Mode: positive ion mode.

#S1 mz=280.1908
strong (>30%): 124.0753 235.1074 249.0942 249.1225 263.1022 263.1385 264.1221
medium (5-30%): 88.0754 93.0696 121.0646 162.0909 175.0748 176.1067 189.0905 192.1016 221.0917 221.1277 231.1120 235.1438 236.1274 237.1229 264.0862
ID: Best ion formula, uncertain: C16H26NO3+. A better scan would help confirm this. Much of the strong signal is not assigned to this ion. RT 157 s.

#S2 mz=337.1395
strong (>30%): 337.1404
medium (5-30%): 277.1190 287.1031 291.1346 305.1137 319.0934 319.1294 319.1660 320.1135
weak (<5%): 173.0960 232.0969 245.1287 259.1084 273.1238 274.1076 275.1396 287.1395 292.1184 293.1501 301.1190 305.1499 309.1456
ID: Best ion formula, uncertain: C16H21N2O6+. RT 153 s.

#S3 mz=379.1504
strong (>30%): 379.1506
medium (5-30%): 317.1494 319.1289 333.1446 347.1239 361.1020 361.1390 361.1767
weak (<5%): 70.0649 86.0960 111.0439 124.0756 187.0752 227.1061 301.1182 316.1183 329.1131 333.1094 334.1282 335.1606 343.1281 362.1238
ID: Best ion formula, uncertain: C18H23N2O7+. A better scan would help confirm this. RT 159 s.
Peak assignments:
- m/z 379.1506 precursor
- m/z 362.1238 C18H20NO7+
- m/z 361.1390 C18H21N2O6+
- m/z 347.1239 C17H19N2O6+
- m/z 343.1281 C18H19N2O5+
- m/z 335.1606 C17H23N2O5+
- m/z 334.1282 C17H20NO6+
- m/z 333.1446 C17H21N2O5+
- m/z 329.1131 C17H17N2O5+
- m/z 319.1289 C16H19N2O5+
- m/z 317.1494 C17H21N2O4+
- m/z 316.1183 C17H18NO5+
- m/z 301.1182 C16H17N2O4+
- m/z 227.1061 C15H15O2+
- m/z 187.0752 C12H11O2+
- m/z 124.0756 C7H10NO+
- m/z 111.0439 C6H7O2+
- m/z 86.0960 C5H12N+
- m/z 70.0649 C4H8N+

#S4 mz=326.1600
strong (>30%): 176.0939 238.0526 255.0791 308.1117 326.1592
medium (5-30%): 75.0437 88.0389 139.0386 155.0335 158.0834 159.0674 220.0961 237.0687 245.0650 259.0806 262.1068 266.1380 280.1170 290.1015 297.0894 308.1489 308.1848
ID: Best ion formula, uncertain: C16H24NO6+. RT 159 s.

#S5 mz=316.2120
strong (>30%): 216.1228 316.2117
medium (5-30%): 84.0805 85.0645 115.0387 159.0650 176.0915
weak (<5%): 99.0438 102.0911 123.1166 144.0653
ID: Tentatively COC(=O)CCC(=O)OCCN1C(C)(C)CC(O)CC1(C)C (C16H29NO5, [M+H]+). RT 152 s.
Chance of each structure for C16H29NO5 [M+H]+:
- 0.65 COC(=O)CCC(=O)OCCN1C(C)(C)CC(O)CC1(C)C
- 0.06 C=C(CC(=O)OC)OOCCN1C(C)(C)CC(O)CC1(C)C
- 0.03 COC(=O)CCC(=O)OCCN1C(C)(C)CCC(O)C1(C)C
- 0.26 not listed
Peak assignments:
- m/z 316.2117 precursor
- m/z 216.1228 C10H18NO4+
- m/z 176.0915 C7H14NO4+
- m/z 159.0650 C7H11O4+
- m/z 144.0653 C6H10NO3+
- m/z 123.1166 C9H15+
- m/z 115.0387 C5H7O3+
- m/z 102.0911 C5H12NO+
- m/z 99.0438 C5H7O2+
- m/z 85.0645 C5H9O+
- m/z 84.0805 C5H10N+

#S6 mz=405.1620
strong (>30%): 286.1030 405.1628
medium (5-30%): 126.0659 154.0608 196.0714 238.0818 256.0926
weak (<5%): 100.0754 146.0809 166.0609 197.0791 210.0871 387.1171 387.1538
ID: Tentative formulas, best first: C15H25N4O9+ 0.62. Top candidate: [M+H]+ of C15H24N4O9. If C15H25N4O9+: fragments: 286.1030 C11H16N3O6+, 256.0926 C10H14N3O5+, 238.0818 C10H12N3O4+, 210.0871 C9H12N3O3+, 196.0714 C8H10N3O3+, 166.0609 C7H8N3O2+, 154.0608 C6H8N3O2+, 146.0809 C6H12NO3+, 126.0659 C5H8N3O+, 100.0754 C5H10NO+. RT 162 s.

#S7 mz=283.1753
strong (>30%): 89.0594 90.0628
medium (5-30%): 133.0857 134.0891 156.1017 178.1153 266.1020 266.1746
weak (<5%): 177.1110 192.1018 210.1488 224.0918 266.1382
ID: Tentatively Hexaethylene glycol, OCCOCCOCCOCCOCCOCCO (C12H26O7, [M+H]+). RT 162 s.
Chance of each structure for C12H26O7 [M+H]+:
- 0.56 Hexaethylene glycol, OCCOCCOCCOCCOCCOCCO
- 0.44 not listed
Peak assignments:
- m/z 177.1110 C8H17O4+
- m/z 133.0857 C6H13O3+
- m/z 89.0594 C4H9O2+

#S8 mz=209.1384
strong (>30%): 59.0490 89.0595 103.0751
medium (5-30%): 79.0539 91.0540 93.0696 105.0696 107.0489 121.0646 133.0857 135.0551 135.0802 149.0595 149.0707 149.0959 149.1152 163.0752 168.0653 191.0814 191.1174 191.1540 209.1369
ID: Ion C9H21O5+, likely [M+H]+ of C9H20O5; structure open. RT 163 s.
Chance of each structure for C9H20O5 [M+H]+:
- 0.50 COCCOCCOCCOCCO
- 0.50 not listed
Peak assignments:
- m/z 209.1369 precursor
- m/z 133.0857 C6H13O3+
- m/z 121.0646 C8H9O+
- m/z 107.0489 C7H7O+
- m/z 105.0696 C8H9+
- m/z 103.0751 C5H11O2+
- m/z 93.0696 C7H9+
- m/z 91.0540 C7H7+
- m/z 89.0595 C4H9O2+
- m/z 79.0539 C6H7+
- m/z 59.0490 C3H7O+

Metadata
Acquired on: Orbitrap Fusion Lumos
Study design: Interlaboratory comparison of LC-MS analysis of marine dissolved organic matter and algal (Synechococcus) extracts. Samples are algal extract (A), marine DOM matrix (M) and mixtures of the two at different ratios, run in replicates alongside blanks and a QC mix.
Sample metadata: material: marine dissolved organic matter; method: positive mode, MS2, Orbitrap Fusion Lumos
Project: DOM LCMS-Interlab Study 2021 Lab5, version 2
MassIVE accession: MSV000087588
